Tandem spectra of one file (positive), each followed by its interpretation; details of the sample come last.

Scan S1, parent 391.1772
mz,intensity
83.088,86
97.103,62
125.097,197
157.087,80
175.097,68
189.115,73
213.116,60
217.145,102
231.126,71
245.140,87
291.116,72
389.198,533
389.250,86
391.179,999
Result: No annotation. RT = 261 s

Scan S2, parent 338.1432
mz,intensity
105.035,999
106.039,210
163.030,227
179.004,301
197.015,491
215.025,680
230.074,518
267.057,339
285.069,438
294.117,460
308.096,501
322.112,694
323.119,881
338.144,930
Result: Candidate ion formulas, none certain: C17H24NO4S+ (score 0.41, explains 84%). RT = 222 s

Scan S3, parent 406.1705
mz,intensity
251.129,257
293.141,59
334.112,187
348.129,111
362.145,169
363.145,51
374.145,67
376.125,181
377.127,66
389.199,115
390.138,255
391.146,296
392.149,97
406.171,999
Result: Candidate ion formulas, none certain: C17H28NO10+ (score 0.43, explains 77%); C21H28NO5S+ (score 0.11, explains 86%). Mass differences fit CH4O to 374.145. RT = 245 s

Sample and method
Organism: Homo sapiens
Instrument: impact
Method: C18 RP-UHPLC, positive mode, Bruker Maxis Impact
Material: Stool
Study: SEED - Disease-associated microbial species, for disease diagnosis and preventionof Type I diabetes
